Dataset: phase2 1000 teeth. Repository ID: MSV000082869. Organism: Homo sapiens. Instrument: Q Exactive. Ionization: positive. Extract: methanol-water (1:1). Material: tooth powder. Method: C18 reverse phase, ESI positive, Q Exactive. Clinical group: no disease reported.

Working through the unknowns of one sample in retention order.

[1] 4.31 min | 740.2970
105.0335=99 <C7H5O+>;
136.0757=3;
240.1019=28 <C15H14NO2+>;
362.1387=100 <C22H20NO4+>
Call: Tentative composition C44H42N3O8+. Another ion of the same compound would help confirm this. Estimated probability 0.86.

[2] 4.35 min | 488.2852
93.0698=2;
105.0335=5 <C7H5O+>;
113.0597=100 <C6H9O2+>;
121.0648=12 <C8H9O+>;
165.0911=4 <C10H13O2+>;
199.0963=4;
231.1381=2;
243.1223=6 <C12H19O5+>;
255.1702=15;
259.1328=4;
301.1432=3;
319.1538=14;
347.1490=12;
351.1802=3;
379.1751=7;
411.2016=5 <C21H31O8+ (loss of C3H11NO)>;
439.1971=4;
471.2706=4;
488.2792=2
Call: Ion C24H42NO9+, likely [M+NH4]+ of C24H38O9; structure open. Estimated probability 0.89.
Structure candidates for C24H38O9 [M+NH4]+, most likely first: C=C(C)C(=O)OCCOCCOCCOCCOCCOCCOCCOc1ccccc1 (0.35); other (0.65)

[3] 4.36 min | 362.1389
105.0335=100 <C7H5O+>;
136.0757=2;
240.1019=18 <C15H14NO2+ (loss of C7H6O2)>;
302.1747=3;
362.1389=11 <C22H20NO4+ precursor>
Call: Ion C22H20NO4+, likely [M+H]+ of C22H19NO4; structure open. Estimated probability 0.86.
Structure candidates for C22H19NO4 [M+H]+, most likely first: [4-(2-aminoethyl)-2-benzoyloxyphenyl] benzoate, NCCc1ccc(OC(=O)c2ccccc2)c(OC(=O)c2ccccc2)c1 (0.07); Cc1ncc(COC(=O)c2ccccc2)c(C)c1OC(=O)c1ccccc1 (in silico) (0.06); other (0.87)

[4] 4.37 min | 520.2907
107.0855=31 <C8H11+>;
113.0596=33 <C6H9O2+>;
134.0963=11 <C9H12N+>;
135.0804=7 <C9H11O+>;
155.0702=9 <C8H11O3+>;
161.0962=6 <C11H13O+>;
201.1272=14 <C14H17O+>;
229.1224=21 <C15H17O2+>;
233.1538=8 <C15H21O2+>;
247.1327=22 <C15H19O3+>;
257.1170=31 <C16H17O3+>;
261.1483=36 <C16H21O3+>;
275.1276=10 <C16H19O4+>;
279.1586=9 <C16H23O4+>;
289.1429=30 <C17H21O4+>;
307.1534=32 <C17H23O5+>;
335.1484=20 <C18H23O6+ (loss of C10H19NO2)>;
339.1804=9 <C18H27O6+ (loss of C10H15NO2)>;
367.1750=10 <C19H27O7+ (loss of C9H15NO)>;
399.2013=100 <C20H31O8+ (loss of C8H11N)>;
488.2655=7 <C27H38NO7+ (loss of CH4O)>;
520.2908=67 <C28H42NO8+ precursor>
Call: Tentative composition C28H42NO8+. Estimated probability 0.72.

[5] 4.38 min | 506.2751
107.0854=6 <C8H11+>;
109.0647=5 <C7H9O+>;
111.0439=6 <C6H7O2+>;
133.0883=5;
186.0910=11 <C12H12NO+>;
200.1066=5 <C13H14NO+>;
216.1382=6 <C14H18NO+>;
219.1378=4 <C14H19O2+>;
244.1329=27 <C15H18NO2+>;
247.1324=7 <C15H19O3+>;
256.1328=5 <C16H18NO2+>;
336.1953=8;
354.2060=17 <C22H28NO3+ (loss of C5H12O5)>;
364.1903=6;
382.2010=77;
396.2164=10 <C24H30NO4+ (loss of C3H10O4)>;
414.2270=10 <C24H32NO5+ (loss of C3H8O3)>;
442.2219=8 <C25H32NO6+ (loss of C2H8O2)>;
446.2533=100 <C25H36NO6+ (loss of C2H4O2)>;
456.2373=8 <C26H34NO6+ (loss of CH6O2)>;
488.2635=9 <C27H38NO7+ (loss of H2O)>;
506.2741=46 <C27H40NO8+ precursor>
Call: Tentative composition C27H40NO8+. Estimated probability 0.81.
Structure candidates for C27H39NO8 [M+H]+, most likely first: CCN1CC2(C)C=CC(OC)C34C2C(OC(C)=O)C2(OCOC25CC(OC)C2CC3(O)C5C2OC)C14 (0.10); other (0.90)

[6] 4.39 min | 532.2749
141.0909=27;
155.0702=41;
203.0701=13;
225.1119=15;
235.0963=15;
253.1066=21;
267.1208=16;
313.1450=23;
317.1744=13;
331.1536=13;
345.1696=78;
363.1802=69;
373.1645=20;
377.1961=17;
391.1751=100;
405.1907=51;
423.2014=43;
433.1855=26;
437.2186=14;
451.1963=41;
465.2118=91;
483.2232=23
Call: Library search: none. No confident formula. Fragments with one fitting formula: 155.0702 C8H11O3+, 141.0909 C8H13O2+.

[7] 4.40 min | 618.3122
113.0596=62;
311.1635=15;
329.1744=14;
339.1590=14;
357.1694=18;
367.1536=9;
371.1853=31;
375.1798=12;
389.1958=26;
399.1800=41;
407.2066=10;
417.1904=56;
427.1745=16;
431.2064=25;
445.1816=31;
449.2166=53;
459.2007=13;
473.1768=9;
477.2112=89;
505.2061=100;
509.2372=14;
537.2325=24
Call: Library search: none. No confident formula. Fragments with one fitting formula: 113.0596 C6H9O2+.

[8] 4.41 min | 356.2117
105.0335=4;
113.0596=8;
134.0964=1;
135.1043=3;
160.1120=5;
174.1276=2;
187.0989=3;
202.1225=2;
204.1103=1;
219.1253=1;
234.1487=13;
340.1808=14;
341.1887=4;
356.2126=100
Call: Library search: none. No confident formula. Fragments with one fitting formula: 174.1276 C12H16N+, 160.1120 C11H14N+, 113.0596 C6H9O2+.

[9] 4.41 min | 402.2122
163.1116=8 <C11H15O+>;
173.0960=5 <C12H13O+>;
175.0753=16 <C11H11O2+>;
187.1117=30 <C13H15O+>;
199.1116=6 <C14H15O+>;
205.1222=6 <C13H17O2+ (loss of C6H15NO6)>;
215.1067=19 <C14H15O2+ (loss of C5H17NO6)>;
227.1066=8;
233.1172=84;
243.1014=25;
247.1326=9;
265.1431=10 <C15H21O4+ (loss of C4H11NO4)>;
275.1274=7 <C16H19O4+ (loss of C3H13NO4)>;
277.1430=12 <C16H21O4+ (loss of C3H11NO4)>;
293.1379=100 <C16H21O5+ (loss of C3H11NO3)>;
299.1484=5 <C15H23O6+ (loss of C4H9NO2)>;
303.1221=10 <C17H19O5+ (loss of C2H13NO3)>;
321.1328=6 <C17H21O6+ (loss of C2H11NO2)>;
325.1642=22 <C17H25O6+ (loss of C2H7NO2)>;
335.1486=45 <C18H23O6+ (loss of CH9NO2)>;
353.1592=6 <C18H25O7+ (loss of CH7NO)>;
385.1856=10 <C19H29O8+ (loss of NH3)>
Call: Ion C19H32NO8+, likely [M+NH4]+ of C19H28O8; structure open. Estimated probability 0.78.

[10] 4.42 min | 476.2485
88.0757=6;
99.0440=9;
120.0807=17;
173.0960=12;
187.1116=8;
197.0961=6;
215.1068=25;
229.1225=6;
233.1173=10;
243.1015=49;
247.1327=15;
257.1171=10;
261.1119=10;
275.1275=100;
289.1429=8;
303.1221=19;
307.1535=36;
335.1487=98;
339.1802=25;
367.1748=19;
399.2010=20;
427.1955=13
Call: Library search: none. No confident formula. Fragments with one fitting formula: 120.0807 C8H10N+, 99.0440 C5H7O2+, 88.0757 C4H10NO+.

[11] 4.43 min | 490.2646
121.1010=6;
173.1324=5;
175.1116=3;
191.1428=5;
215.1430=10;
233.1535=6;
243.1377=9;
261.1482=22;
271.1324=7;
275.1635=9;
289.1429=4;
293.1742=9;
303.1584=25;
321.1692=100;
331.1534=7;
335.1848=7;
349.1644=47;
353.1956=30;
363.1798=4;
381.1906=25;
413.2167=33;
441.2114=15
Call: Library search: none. No confident formula. Fragments with one fitting formula: 173.1324 C13H17+, 121.1010 C9H13+.

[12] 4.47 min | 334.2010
93.0699=39 <C7H9+>;
105.0335=12 <C7H5O+>;
107.0855=19 <C8H11+>;
121.0886=11 <C8H11N+•>;
122.0964=56 <C8H12N+>;
125.0597=10 <C7H9O2+>;
134.0964=24 <C9H12N+>;
153.0911=55 <C9H13O2+ (loss of C10H15NO2)>;
158.0965=82 <C11H12N+ (loss of C8H16O4)>;
167.1068=38 <C10H15O2+ (loss of C9H13NO2)>;
172.1121=100 <C12H14N+ (loss of C7H14O4)>;
214.1227=65 <C14H16NO+ (loss of C5H12O3)>;
218.1178=21 <C13H16NO2+ (loss of C6H12O2)>;
224.1071=40;
232.1333=19 <C14H18NO2+ (loss of C5H10O2)>;
242.1539=28 <C16H20NO+ (loss of C3H8O3)>;
256.1331=33 <C16H18NO2+ (loss of C3H10O2)>;
270.1484=9 <C17H20NO2+ (loss of C2H8O2)>;
274.1437=99 <C16H20NO3+ (loss of C3H8O)>;
275.1514=22 <C16H21NO3+•>;
316.1544=21;
334.2017=99 <C19H28NO4+ precursor>
Call: Tentative composition C19H28NO4+. Estimated probability 0.84.

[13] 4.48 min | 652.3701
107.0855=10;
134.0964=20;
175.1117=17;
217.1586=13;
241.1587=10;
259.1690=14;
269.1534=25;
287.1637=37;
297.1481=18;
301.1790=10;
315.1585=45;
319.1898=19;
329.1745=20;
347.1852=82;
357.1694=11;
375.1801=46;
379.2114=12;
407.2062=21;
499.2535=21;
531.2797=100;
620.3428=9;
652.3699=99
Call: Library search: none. Ranked ion formulas (unconfirmed): C34H54NO11+ (100% of fragment height). Under C34H54NO11+: fragments: 620.3428 C33H50NO10+, 531.2797 C26H43O11+, 499.2535 C25H39O10+, 407.2062 C22H31O7+, 379.2114 C21H31O6+, 375.1801 C21H27O6+, 357.1694 C21H25O5+, 347.1852 C20H27O5+, 329.1745 C20H25O4+, 319.1898 C19H27O4+, 315.1585 C19H23O4+, 301.1790 C19H25O3+, 297.1481 C19H21O3+, 287.1637 C18H23O3+, 269.1534 C18H21O2+, 259.1690 C17H23O2+, 241.1587 C17H21O+, 217.1586 C15H21O+, 175.1117 C12H15O+, 107.0855 C8H11+.

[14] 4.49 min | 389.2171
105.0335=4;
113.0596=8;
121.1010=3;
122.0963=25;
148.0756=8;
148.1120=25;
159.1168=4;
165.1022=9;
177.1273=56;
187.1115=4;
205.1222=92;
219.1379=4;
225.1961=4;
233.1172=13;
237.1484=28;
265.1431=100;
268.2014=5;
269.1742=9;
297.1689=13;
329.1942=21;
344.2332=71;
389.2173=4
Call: Tentative composition C19H33O8+. Another ion of the same compound would help confirm this. Some main peaks are unassigned, so the spectrum may be mixed.

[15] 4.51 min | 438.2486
105.0336=10 <C7H5O+>;
108.0808=12 <C7H10N+>;
109.1012=29 <C8H13+>;
115.0754=10 <C6H11O2+>;
133.1012=13 <C10H13+>;
137.0961=17 <C9H13O+>;
161.0962=43 <C11H13O+>;
165.0911=9 <C10H13O2+>;
169.1224=55 <C10H17O2+>;
183.1017=36 <C10H15O3+>;
189.0910=51 <C12H13O2+>;
193.1223=19 <C12H17O2+>;
221.1174=100 <C13H17O3+>;
239.1279=22 <C13H19O4+ (loss of C10H17NO3)>;
249.1121=24 <C14H17O4+ (loss of C9H19NO3)>;
253.1434=11 <C14H21O4+ (loss of C9H15NO3)>;
271.1540=9 <C14H23O5+ (loss of C9H13NO2)>;
281.1381=43 <C15H21O5+ (loss of C8H15NO2)>;
299.1486=16 <C15H23O6+ (loss of C8H13NO)>;
319.1805=12;
331.1751=11 <C16H27O7+ (loss of C7H9N)>;
438.2489=39 <C23H36NO7+ precursor>
Call: Tentative composition C23H36NO7+. Estimated probability 0.72.
